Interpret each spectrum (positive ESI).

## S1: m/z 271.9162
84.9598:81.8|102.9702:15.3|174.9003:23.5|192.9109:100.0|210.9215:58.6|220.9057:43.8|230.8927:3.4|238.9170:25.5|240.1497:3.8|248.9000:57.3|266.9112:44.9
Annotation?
Reads as inorganic or metal-containing ion. (p = 0.80). Elutes at 8 s.

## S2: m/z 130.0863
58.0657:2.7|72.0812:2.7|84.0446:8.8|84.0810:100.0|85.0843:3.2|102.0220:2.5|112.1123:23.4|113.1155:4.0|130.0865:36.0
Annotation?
[M+H]+ of C6H11NO2; best candidate, uncertain: Pipecolic acid, O=C(O)C1CCCCN1. (p = 0.61). Elutes at 13 s.
Peaks: 84.0446 = C4H6NO+; 84.0810 = C5H10N+; 130.0865 = precursor
Possible structures for C6H11NO2 [M+H]+ (probability): 0.61 Pipecolic acid, O=C(O)C1CCCCN1; 0.39 not listed

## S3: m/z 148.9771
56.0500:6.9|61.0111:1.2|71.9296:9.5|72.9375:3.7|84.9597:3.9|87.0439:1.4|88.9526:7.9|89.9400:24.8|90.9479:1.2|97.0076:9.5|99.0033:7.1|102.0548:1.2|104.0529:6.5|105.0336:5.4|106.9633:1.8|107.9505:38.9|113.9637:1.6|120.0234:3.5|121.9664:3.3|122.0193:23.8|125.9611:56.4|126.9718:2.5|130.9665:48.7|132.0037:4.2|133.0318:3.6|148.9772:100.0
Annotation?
Reads as inorganic or metal-containing ion. (p = 0.80). Elutes at 9 s.

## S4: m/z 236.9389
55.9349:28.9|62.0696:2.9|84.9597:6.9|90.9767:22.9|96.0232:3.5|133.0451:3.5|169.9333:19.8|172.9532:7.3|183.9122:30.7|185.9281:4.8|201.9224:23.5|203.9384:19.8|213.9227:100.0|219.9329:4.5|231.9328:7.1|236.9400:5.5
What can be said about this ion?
Reads as inorganic or metal-containing ion. (p = 0.80). Elutes at 7 s.

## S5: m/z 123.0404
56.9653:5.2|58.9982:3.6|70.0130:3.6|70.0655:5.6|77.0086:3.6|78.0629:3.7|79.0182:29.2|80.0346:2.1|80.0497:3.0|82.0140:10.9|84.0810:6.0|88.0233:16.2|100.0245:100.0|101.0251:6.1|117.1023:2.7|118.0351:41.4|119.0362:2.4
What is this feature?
Likely magnesium adduct ion: MgC4H7N2O+. A better scan would help confirm this. (p = 0.85). Elutes at 13 s.

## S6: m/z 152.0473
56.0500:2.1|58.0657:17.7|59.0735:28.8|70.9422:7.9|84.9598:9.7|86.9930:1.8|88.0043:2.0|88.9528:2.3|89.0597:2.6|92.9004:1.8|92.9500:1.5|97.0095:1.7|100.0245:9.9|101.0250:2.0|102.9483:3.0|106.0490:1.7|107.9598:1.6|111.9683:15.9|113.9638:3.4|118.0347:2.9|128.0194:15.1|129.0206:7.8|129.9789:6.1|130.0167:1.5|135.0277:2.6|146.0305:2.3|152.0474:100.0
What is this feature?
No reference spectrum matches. No confident formula. Fragments with one fitting formula: 89.0597 C4H9O2+, 58.0657 C3H8N+, 56.0500 C3H6N+. Elutes at 8 s.

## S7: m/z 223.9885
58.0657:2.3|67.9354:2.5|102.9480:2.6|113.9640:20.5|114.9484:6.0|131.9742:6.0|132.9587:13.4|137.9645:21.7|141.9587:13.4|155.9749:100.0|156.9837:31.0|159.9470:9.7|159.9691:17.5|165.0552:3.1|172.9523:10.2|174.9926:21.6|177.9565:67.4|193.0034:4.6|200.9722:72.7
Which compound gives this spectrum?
Reads as inorganic or metal-containing ion. (p = 0.80). Elutes at 7 s.

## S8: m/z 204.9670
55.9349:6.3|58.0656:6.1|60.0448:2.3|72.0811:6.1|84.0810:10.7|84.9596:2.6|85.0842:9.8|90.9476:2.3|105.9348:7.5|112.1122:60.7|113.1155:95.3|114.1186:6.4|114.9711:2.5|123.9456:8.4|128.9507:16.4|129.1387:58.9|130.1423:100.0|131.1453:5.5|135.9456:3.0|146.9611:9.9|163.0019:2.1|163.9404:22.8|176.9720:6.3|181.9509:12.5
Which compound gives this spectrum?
Likely iron adduct ion: FeC4H7NO5+. (p = 0.89). Elutes at 11 s.

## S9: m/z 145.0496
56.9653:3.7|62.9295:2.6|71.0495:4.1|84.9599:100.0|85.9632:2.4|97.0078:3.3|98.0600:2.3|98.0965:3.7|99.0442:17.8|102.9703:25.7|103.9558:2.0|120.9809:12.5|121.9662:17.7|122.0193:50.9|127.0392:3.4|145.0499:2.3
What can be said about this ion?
Composition C6H9O4+; not identified further. A better scan would help confirm this. Some main peaks are unassigned, so the spectrum may be mixed. Elutes at 8 s.

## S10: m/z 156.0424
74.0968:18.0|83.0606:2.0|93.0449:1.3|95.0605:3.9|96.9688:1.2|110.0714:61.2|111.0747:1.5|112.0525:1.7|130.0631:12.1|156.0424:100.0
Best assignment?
Reads as inorganic or metal-containing ion. A better scan would help confirm this. (p = 0.78). Elutes at 14 s.

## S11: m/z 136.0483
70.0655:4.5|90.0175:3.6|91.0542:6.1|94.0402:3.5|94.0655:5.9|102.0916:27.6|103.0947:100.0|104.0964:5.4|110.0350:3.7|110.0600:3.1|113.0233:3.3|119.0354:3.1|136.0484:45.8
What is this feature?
Best ion formula, uncertain: C4H7N3NaO+. Another ion of the same compound would help confirm this. Elutes at 15 s.

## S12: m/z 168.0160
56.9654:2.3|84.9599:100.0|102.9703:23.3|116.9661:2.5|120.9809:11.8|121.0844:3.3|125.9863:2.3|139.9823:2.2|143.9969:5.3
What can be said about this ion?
Reads as inorganic or metal-containing ion. (p = 0.80). Elutes at 10 s.

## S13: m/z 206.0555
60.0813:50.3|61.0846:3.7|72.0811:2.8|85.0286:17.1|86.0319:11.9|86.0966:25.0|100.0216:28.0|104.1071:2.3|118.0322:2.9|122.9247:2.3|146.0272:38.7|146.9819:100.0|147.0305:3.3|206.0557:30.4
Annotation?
Likely Phosphocholine, C[N+](C)(C)CCOP(=O)([O-])O (C5H14NO4P, [M+Na]+). A better scan would help confirm this. (p = 0.83). Elutes at 15 s.
Peaks: 60.0813 = C3H10N+ protonated trimethylamine; 86.0966 = C5H12N+; 146.9819 = C2H5NaO4P+; 206.0557 = precursor
Possible structures for C5H14NO4P [M+Na]+ (probability): 0.83 Phosphocholine, C[N+](C)(C)CCOP(=O)([O-])O; 0.17 not listed

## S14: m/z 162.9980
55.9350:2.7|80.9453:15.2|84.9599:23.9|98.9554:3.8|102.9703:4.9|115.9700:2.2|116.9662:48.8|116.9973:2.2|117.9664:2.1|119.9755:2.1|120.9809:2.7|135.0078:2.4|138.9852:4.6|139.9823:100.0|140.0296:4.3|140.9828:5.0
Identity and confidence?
Reads as inorganic or metal-containing ion. A better scan would help confirm this. (p = 0.78). Elutes at 10 s.

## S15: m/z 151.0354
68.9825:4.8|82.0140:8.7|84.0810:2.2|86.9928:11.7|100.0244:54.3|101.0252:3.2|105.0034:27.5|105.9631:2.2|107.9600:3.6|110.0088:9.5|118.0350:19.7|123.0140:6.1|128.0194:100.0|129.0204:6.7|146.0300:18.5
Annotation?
Likely magnesium adduct ion: MgC5H7N2O2+. (p = 0.79). Elutes at 13 s.

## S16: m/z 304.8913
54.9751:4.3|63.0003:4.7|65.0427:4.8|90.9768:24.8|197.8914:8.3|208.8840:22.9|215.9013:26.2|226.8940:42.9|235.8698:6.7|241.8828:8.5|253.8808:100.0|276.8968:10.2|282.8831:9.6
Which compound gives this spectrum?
Reads as inorganic or metal-containing ion. (p = 0.80). Elutes at 9 s.
